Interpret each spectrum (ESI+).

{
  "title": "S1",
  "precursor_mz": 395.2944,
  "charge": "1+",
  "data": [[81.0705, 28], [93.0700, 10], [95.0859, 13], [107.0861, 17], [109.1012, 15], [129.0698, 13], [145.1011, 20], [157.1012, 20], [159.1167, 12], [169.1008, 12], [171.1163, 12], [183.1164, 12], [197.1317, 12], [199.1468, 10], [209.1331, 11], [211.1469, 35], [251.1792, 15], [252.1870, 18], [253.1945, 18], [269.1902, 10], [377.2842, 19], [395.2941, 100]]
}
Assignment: The ion is C27H39O2+. Likely class: Steroids and steroid derivatives. Estimated probability 1.00. Observed at 4.1 min.
Peak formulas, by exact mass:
  m/z 81.0705 C6H9+
  m/z 93.0700 C7H9+
  m/z 95.0859 C7H11+
  m/z 107.0861 C8H11+
  m/z 109.1012 C8H13+
  m/z 129.0698 C10H9+
  m/z 145.1011 C11H13+
  m/z 157.1012 C12H13+
  m/z 159.1167 C12H15+
  m/z 169.1008 C13H13+
  m/z 171.1163 C13H15+
  m/z 183.1164 C14H15+
  m/z 209.1331 C16H17+
  m/z 251.1792 C19H23+
  m/z 252.1870 C19H24+•
  m/z 253.1945 C19H25+
  m/z 269.1902 C19H25O+
  m/z 377.2842 C27H37O+ loss of H2O
  m/z 395.2941 C27H39O2+ precursor

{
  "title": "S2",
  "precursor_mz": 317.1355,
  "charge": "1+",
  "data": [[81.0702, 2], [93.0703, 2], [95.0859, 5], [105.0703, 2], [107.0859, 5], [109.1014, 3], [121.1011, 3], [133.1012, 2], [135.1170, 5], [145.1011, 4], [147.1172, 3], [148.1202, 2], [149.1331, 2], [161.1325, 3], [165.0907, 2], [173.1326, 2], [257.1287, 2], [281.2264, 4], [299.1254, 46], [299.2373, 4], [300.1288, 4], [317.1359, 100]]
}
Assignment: Ion C16H22NaO5+, likely [M+Na]+ of C16H22O5; structure open. Estimated probability 0.87. Observed at 4.1 min.
Peak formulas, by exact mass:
  m/z 81.0702 C6H9+
  m/z 93.0703 C7H9+
  m/z 95.0859 C7H11+
  m/z 105.0703 C8H9+
  m/z 107.0859 C8H11+
  m/z 109.1014 C8H13+
  m/z 121.1011 C9H13+
  m/z 133.1012 C10H13+
  m/z 135.1170 C10H15+
  m/z 145.1011 C11H13+
  m/z 147.1172 C11H15+
  m/z 149.1331 C11H17+
  m/z 161.1325 C12H17+
  m/z 165.0907 C10H13O2+
  m/z 173.1326 C13H17+
  m/z 299.1254 C16H20NaO4+ loss of H2O
  m/z 317.1359 C16H22NaO5+ precursor

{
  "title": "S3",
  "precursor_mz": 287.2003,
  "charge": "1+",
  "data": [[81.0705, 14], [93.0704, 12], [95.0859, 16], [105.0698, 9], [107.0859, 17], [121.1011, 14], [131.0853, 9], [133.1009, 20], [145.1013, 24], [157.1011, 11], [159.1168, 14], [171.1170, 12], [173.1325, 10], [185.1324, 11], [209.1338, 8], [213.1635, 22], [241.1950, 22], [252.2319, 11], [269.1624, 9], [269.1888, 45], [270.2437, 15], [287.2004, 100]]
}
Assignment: The ion is C19H27O2+. Estimated probability 1.00. Observed at 4.1 min.
Peak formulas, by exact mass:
  m/z 81.0705 C6H9+
  m/z 93.0704 C7H9+
  m/z 95.0859 C7H11+
  m/z 105.0698 C8H9+
  m/z 107.0859 C8H11+
  m/z 121.1011 C9H13+
  m/z 131.0853 C10H11+
  m/z 133.1009 C10H13+
  m/z 145.1013 C11H13+
  m/z 157.1011 C12H13+
  m/z 159.1168 C12H15+
  m/z 171.1170 C13H15+
  m/z 173.1325 C13H17+
  m/z 185.1324 C14H17+
  m/z 213.1635 C16H21+ loss of C3H6O2
  m/z 241.1950 C18H25+ loss of CH2O2
  m/z 287.2004 C19H27O2+ precursor

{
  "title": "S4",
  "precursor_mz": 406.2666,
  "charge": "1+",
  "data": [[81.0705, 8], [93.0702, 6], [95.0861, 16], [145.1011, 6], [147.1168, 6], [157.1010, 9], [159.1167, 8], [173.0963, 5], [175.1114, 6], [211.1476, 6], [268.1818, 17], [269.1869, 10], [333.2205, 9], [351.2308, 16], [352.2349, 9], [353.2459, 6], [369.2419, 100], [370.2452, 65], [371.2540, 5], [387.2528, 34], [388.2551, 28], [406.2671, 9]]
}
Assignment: Ion C24H37O5+, likely [M+H]+ of C24H36O5; structure open. Likely class: Steroids and steroid derivatives. The selected precursor is its M+1 isotope peak. Estimated probability 0.75. Observed at 4.2 min.

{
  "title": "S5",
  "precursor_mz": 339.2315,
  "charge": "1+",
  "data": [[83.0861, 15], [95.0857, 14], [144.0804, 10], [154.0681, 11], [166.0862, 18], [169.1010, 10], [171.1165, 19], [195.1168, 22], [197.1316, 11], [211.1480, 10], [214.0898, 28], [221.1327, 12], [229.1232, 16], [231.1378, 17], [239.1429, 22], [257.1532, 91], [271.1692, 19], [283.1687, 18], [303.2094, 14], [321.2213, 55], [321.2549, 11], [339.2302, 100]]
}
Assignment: Precursor loses H2O to 321.2213, C4H8 to 283.1687, C5H8 to 271.1692. By mass alone: 171.1165 C13H15+, 169.1010 C13H13+, 95.0857 C7H11+, 83.0861 C6H11+. No formula scored well. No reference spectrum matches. Observed at 4.2 min.

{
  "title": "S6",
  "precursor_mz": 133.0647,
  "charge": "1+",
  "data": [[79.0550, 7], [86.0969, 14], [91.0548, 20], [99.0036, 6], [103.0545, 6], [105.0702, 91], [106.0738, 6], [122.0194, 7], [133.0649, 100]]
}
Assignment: Precursor loses CO to 105.0702, C2H2O to 91.0548. By mass alone: 105.0702 C8H9+, 103.0545 C8H7+, 91.0548 C7H7+, 86.0969 C5H12N+. Often a marker: 91.0548 (benzyl or tropylium); isomers are possible. No formula scored well. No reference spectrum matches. Observed at 4.2 min.

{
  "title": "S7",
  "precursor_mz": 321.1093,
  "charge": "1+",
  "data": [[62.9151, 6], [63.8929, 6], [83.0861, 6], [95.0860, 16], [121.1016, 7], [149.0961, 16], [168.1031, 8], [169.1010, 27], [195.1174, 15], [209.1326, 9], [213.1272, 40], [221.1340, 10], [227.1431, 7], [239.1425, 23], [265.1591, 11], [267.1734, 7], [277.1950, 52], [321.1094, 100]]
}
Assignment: Ion C18H18NaO4+, likely [M+Na]+ of C18H18O4; structure open. A better scan would help confirm this. Estimated probability 0.76. Observed at 4.3 min.
Ranked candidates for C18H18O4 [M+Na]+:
  metochalcone, COc1ccc(C=CC(=O)c2ccc(OC)cc2OC)cc1, p=35%
  5,7-dimethoxy-8-methyl-2-phenyl-2,3-dihydrochromen-4-one, COc1cc(OC)c2c(c1C)OC(c1ccccc1)CC2=O, p=5%
  none of these, p=60%
Peak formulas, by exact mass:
  m/z 83.0861 C6H11+
  m/z 95.0860 C7H11+
  m/z 121.1016 C9H13+
  m/z 149.0961 C10H13O+
  m/z 169.1010 C13H13+
  m/z 195.1174 C15H15+
  m/z 209.1326 C16H17+
  m/z 213.1272 C15H17O+
  m/z 321.1094 C18H18NaO4+ precursor

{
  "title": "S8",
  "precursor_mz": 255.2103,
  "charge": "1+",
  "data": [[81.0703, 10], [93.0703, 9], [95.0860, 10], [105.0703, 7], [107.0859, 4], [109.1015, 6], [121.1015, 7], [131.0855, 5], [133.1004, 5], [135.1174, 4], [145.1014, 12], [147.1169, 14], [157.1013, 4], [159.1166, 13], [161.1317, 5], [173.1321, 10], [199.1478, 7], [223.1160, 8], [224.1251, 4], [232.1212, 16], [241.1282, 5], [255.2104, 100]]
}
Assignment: Best ion formula, uncertain: C19H27+. Estimated probability 0.78. Observed at 4.3 min.
Peak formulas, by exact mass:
  m/z 81.0703 C6H9+
  m/z 93.0703 C7H9+
  m/z 95.0860 C7H11+
  m/z 105.0703 C8H9+
  m/z 107.0859 C8H11+
  m/z 109.1015 C8H13+
  m/z 121.1015 C9H13+
  m/z 131.0855 C10H11+
  m/z 133.1004 C10H13+
  m/z 135.1174 C10H15+
  m/z 145.1014 C11H13+
  m/z 147.1169 C11H15+
  m/z 157.1013 C12H13+ loss of C7H14
  m/z 159.1166 C12H15+ loss of C7H12
  m/z 173.1321 C13H17+ loss of C6H10
  m/z 199.1478 C15H19+ loss of C4H8
  m/z 255.2104 C19H27+ precursor

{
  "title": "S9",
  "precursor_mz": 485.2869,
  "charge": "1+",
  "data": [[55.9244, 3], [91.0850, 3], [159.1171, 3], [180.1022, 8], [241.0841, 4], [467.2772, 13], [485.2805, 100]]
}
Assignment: Precursor loses H2O to 467.2772. By mass alone: 159.1171 C12H15+. No formula scored well. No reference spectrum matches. Observed at 4.3 min.

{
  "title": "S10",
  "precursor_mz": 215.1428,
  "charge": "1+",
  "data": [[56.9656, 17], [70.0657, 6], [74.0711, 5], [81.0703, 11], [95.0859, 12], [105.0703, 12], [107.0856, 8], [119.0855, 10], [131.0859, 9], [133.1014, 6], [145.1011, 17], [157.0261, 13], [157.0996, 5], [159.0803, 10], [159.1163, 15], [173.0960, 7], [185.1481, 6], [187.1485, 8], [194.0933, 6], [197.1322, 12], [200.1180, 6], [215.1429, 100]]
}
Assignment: Precursor loses H2O to 197.1322, CO to 187.1485, C3H6 to 173.0960, C4H8 to 159.0803. By mass alone: 145.1011 C11H13+, 133.1014 C10H13+, 131.0859 C10H11+, 119.0855 C9H11+, 107.0856 C8H11+, 105.0703 C8H9+, 95.0859 C7H11+, 81.0703 C6H9+. No formula scored well. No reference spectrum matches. Observed at 4.3 min.

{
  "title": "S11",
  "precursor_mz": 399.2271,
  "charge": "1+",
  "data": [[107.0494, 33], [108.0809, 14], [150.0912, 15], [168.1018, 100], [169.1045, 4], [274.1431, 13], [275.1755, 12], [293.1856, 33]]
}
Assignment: Ion C23H31N2O4+, likely [M+H]+ of C23H30N2O4; structure open. Estimated probability 0.84. Observed at 4.3 min.
Peak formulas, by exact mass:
  m/z 107.0494 C7H7O+
  m/z 108.0809 C7H10N+
  m/z 150.0912 C9H12NO+
  m/z 168.1018 C9H14NO2+
  m/z 274.1431 C16H20NO3+
  m/z 275.1755 C16H23N2O2+
  m/z 293.1856 C16H25N2O3+

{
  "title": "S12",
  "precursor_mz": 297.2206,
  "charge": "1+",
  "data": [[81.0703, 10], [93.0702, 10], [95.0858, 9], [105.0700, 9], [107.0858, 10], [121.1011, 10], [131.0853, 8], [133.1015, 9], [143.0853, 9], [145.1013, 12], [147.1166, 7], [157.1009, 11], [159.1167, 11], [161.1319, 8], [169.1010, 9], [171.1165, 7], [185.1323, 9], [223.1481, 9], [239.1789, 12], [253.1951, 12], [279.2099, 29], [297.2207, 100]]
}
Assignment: The ion is C21H29O+. Estimated probability 1.00. Observed at 4.3 min.
Ranked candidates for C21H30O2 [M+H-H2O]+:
  16-Dehydropregnenolone, CC(=O)C1=CCC2C3CC=C4CC(O)CCC4(C)C3CCC12C, p=15%
  3alpha-Ethynyl-3-hydroxy-5alpha-androstan-17-one, C#CC1(O)CCC2(C)C(CCC3C4CCC(=O)C4(C)CCC32)C1, p=6%
  17-alpha-Pregn-5-en-20-yne-3-beta,17-beta-diol, C#CC1(O)CCC2C3CC=C4CC(O)CCC4(C)C3CCC21C, p=5%
  C#CCC12CCC3C(CCC4CC(O)CCC43C)C1CCC2=O, p=5%
  CC12CCC3C(CC=C4CC(O)CCC43C)C1CCC2=CC=O, p=4%
  none of these, p=65%
Peak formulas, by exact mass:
  m/z 81.0703 C6H9+
  m/z 93.0702 C7H9+
  m/z 95.0858 C7H11+
  m/z 105.0700 C8H9+
  m/z 107.0858 C8H11+
  m/z 121.1011 C9H13+
  m/z 131.0853 C10H11+
  m/z 133.1015 C10H13+
  m/z 143.0853 C11H11+
  m/z 145.1013 C11H13+
  m/z 147.1166 C11H15+
  m/z 157.1009 C12H13+
  m/z 159.1167 C12H15+
  m/z 161.1319 C12H17+
  m/z 169.1010 C13H13+
  m/z 171.1165 C13H15+
  m/z 185.1323 C14H17+
  m/z 223.1481 C17H19+ loss of C4H10O
  m/z 239.1789 C18H23+ loss of C3H6O
  m/z 253.1951 C19H25+ loss of C2H4O
  m/z 297.2207 C21H29O+ precursor

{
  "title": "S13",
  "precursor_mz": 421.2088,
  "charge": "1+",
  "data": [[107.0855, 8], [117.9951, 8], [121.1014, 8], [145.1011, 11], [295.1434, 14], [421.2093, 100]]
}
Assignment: Ion C23H30N2NaO4+, likely [M+Na]+ of C23H30N2O4; structure open. Another ion of the same compound would help confirm this. Estimated probability 0.79. Observed at 4.3 min.
Peak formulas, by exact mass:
  m/z 107.0855 C8H11+
  m/z 121.1014 C9H13+
  m/z 145.1011 C11H13+
  m/z 421.2093 C23H30N2NaO4+ precursor

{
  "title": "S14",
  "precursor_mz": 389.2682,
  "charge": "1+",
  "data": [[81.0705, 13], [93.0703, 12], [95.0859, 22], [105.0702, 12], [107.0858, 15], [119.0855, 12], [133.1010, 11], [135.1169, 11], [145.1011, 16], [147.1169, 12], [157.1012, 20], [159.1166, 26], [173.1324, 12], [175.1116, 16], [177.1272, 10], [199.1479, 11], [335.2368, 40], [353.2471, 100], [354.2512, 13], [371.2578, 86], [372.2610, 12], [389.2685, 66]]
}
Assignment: Likely CC(CCC(=O)O)C1CCC2C3C(O)C(O)C4CC(O)CCC4(C)C3CC(O)C12C or a close isomer (C24H40O6, [M+H-2H2O]+). Likely class: Steroids and steroid derivatives. Estimated probability 0.83. Observed at 4.4 min.
Ranked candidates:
  3beta,7alpha,12alpha-Trihydroxychol-5-en-24-oic Acid, CC(CCC(=O)O)C1CCC2C3C(O)C=C4CC(O)CCC4(C)C3CC(O)C12C as [M+H-H2O]+, p=11%
  CC(CCC(=O)O)C1CCC2C3C(O)C(O)C4CC(O)CCC4(C)C3CC(O)C12C as [M+H-2H2O]+, p=5%
  CC(CCC(=O)O)C1CCC2C3C(=O)C(O)C4CC(O)CCC4(C)C3CCC12C as [M+H-H2O]+, p=4%
  none of these, p=80%
Peak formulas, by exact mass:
  m/z 81.0705 C6H9+
  m/z 93.0703 C7H9+
  m/z 95.0859 C7H11+
  m/z 105.0702 C8H9+
  m/z 107.0858 C8H11+
  m/z 119.0855 C9H11+
  m/z 133.1010 C10H13+
  m/z 135.1169 C10H15+
  m/z 145.1011 C11H13+
  m/z 147.1169 C11H15+
  m/z 157.1012 C12H13+
  m/z 159.1166 C12H15+
  m/z 173.1324 C13H17+
  m/z 175.1116 C12H15O+
  m/z 177.1272 C12H17O+
  m/z 199.1479 C15H19+
  m/z 335.2368 C24H31O+ loss of 3 H2O
  m/z 353.2471 C24H33O2+ loss of 2 H2O
  m/z 371.2578 C24H35O3+ loss of H2O
  m/z 389.2685 C24H37O4+ precursor

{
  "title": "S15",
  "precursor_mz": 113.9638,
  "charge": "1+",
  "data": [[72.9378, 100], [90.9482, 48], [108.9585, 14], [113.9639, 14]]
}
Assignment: Likely iron adduct ion: FeC2H4NO+. Estimated probability 0.97. Observed at 4.4 min.

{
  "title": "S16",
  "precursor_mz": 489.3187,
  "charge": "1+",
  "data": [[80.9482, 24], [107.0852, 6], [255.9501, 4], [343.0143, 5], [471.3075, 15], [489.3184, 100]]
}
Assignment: Best ion formula, uncertain: C27H46NaO6+. Observed at 4.4 min.

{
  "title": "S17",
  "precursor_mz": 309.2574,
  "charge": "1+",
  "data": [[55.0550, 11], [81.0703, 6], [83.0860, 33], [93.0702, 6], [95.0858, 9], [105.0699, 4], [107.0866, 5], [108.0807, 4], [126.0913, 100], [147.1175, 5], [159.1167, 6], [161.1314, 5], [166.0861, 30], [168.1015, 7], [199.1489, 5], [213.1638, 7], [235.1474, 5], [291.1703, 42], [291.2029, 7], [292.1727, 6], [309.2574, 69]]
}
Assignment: Best ion formula, uncertain: C23H33+. Possibly formed in the source. Much of the strong signal is not assigned to this ion. Observed at 4.4 min.

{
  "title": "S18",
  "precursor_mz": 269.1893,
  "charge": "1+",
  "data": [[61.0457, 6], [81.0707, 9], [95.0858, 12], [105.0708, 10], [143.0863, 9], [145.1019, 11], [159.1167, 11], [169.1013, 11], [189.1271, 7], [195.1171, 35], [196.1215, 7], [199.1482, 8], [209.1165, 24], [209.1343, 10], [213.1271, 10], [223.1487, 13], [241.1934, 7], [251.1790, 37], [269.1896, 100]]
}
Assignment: Best ion formula, uncertain: C19H25O+. Estimated probability 0.76. Observed at 4.4 min.
Ranked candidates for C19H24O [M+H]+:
  CC12C=CC=C1C1=CCC3CC(=O)CCC3(C)C1CC2, p=13%
  none of these, p=87%
Peak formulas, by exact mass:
  m/z 81.0707 C6H9+
  m/z 95.0858 C7H11+
  m/z 105.0708 C8H9+
  m/z 143.0863 C11H11+
  m/z 145.1019 C11H13+
  m/z 159.1167 C12H15+
  m/z 169.1013 C13H13+
  m/z 189.1271 C13H17O+ loss of C6H8
  m/z 195.1171 C15H15+ loss of C4H10O
  m/z 199.1482 C15H19+ loss of C4H6O
  m/z 213.1271 C15H17O+ loss of C4H8
  m/z 223.1487 C17H19+ loss of C2H6O
  m/z 251.1790 C19H23+ loss of H2O
  m/z 269.1896 C19H25O+ precursor

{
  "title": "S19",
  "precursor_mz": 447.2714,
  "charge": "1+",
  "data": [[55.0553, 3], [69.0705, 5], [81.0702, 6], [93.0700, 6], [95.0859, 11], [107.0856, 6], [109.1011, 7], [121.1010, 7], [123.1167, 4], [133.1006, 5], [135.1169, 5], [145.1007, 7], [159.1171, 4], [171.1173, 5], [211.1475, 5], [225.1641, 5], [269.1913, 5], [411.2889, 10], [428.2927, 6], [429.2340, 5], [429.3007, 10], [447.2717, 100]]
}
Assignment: Ion C24H40NaO6+, likely [M+Na]+ of C24H40O6; structure open. Estimated probability 0.86. Observed at 4.5 min.
Peak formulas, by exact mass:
  m/z 55.0553 C4H7+
  m/z 69.0705 C5H9+
  m/z 81.0702 C6H9+
  m/z 93.0700 C7H9+
  m/z 95.0859 C7H11+
  m/z 107.0856 C8H11+
  m/z 109.1011 C8H13+
  m/z 121.1010 C9H13+
  m/z 123.1167 C9H15+
  m/z 133.1006 C10H13+
  m/z 135.1169 C10H15+
  m/z 145.1007 C11H13+
  m/z 159.1171 C12H15+
  m/z 171.1173 C13H15+
  m/z 211.1475 C16H19+
  m/z 225.1641 C17H21+
  m/z 447.2717 C24H40NaO6+ precursor

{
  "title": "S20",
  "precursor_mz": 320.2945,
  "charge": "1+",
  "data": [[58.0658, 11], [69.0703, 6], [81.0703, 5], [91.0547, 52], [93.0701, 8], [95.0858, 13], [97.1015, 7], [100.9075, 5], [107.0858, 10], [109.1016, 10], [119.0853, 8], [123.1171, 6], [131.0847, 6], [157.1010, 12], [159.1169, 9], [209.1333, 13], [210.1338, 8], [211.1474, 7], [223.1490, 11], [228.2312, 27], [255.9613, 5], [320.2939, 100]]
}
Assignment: Best ion formula, uncertain: C21H38NO+. Estimated probability 0.77. Observed at 4.5 min.
Ranked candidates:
  Funtumidine, CC(O)C1CCC2C3CCC4CC(N)CCC4(C)C3CCC12C as [M+H]+, p=13%
  benzyl-(2-hydroxydodecyl)-dimethylazanium, CCCCCCCCCCC(O)C[N+](C)(C)Cc1ccccc1 as [M]+, p=8%
  CC(N)C1CCC2C3CCC4CC(O)CCC4(C)C3CCC12C as [M+H]+, p=7%
  none of these, p=72%
Peak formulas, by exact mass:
  m/z 58.0658 C3H8N+
  m/z 69.0703 C5H9+
  m/z 81.0703 C6H9+
  m/z 91.0547 C7H7+
  m/z 93.0701 C7H9+
  m/z 95.0858 C7H11+
  m/z 97.1015 C7H13+
  m/z 107.0858 C8H11+
  m/z 109.1016 C8H13+
  m/z 119.0853 C9H11+
  m/z 123.1171 C9H15+
  m/z 157.1010 C12H13+
  m/z 159.1169 C12H15+
  m/z 320.2939 C21H38NO+ precursor

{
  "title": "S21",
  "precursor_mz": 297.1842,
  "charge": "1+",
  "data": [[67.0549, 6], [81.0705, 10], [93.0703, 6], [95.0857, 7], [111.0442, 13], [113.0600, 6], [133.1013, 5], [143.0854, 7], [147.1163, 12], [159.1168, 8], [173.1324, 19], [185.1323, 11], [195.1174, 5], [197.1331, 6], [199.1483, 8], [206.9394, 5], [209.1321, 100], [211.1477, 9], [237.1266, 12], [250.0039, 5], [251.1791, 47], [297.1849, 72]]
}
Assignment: Tentatively CC(C)c1ccc2c(c1)CCC1C3=C(CCC21C)C(=O)OC3 or a related isomer (C20H24O2, [M+H]+). Estimated probability 0.52. Observed at 4.5 min.
Ranked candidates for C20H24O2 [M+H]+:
  CC(C)c1ccc2c(c1)CCC1C3=C(CCC21C)C(=O)OC3, p=44%
  none of these, p=56%
Peak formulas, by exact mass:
  m/z 67.0549 C5H7+
  m/z 81.0705 C6H9+
  m/z 93.0703 C7H9+
  m/z 95.0857 C7H11+
  m/z 111.0442 C6H7O2+
  m/z 113.0600 C6H9O2+
  m/z 133.1013 C10H13+
  m/z 143.0854 C11H11+
  m/z 147.1163 C11H15+
  m/z 159.1168 C12H15+
  m/z 173.1324 C13H17+
  m/z 185.1323 C14H17+
  m/z 195.1174 C15H15+
  m/z 197.1331 C15H17+
  m/z 199.1483 C15H19+ loss of C5H6O2
  m/z 209.1321 C16H17+ loss of C4H8O2
  m/z 211.1477 C16H19+ loss of C4H6O2
  m/z 251.1791 C19H23+ loss of CH2O2
  m/z 297.1849 C20H25O2+ precursor

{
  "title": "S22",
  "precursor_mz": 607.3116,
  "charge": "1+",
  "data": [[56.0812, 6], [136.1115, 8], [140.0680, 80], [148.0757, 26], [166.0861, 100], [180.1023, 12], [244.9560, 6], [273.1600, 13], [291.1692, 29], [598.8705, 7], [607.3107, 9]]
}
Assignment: Ion C33H43N4O7+, likely [M+H]+ of C33H42N4O7; structure open. Likely class: Tetrapyrroles and derivatives. A better scan would help confirm this. Estimated probability 0.75. Observed at 4.5 min.
Peak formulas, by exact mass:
  m/z 136.1115 C9H14N+
  m/z 148.0757 C9H10NO+
  m/z 166.0861 C9H12NO2+
  m/z 180.1023 C10H14NO2+
  m/z 273.1600 C16H21N2O2+
  m/z 607.3107 C33H43N4O7+ precursor

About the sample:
Species: Rattus norvegicus
Instrument: Q Exactive
Study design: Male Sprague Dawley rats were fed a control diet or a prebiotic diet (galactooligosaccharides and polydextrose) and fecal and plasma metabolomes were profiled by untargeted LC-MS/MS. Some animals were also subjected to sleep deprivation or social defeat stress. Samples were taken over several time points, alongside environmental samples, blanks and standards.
Time: time point 3
Sleep: sleep deprivation
Strain: Sprague Dawley
Treatment: prebiotic diet (GOS and polydextrose)
Material: feces
Latitude and longitude as deposited: 42.06 N, 87.67 W
Extract: methanol-water methanol-water (1:1)
Method: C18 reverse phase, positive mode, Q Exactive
Dataset: ONR Primary - Stool and Plasma
Accession: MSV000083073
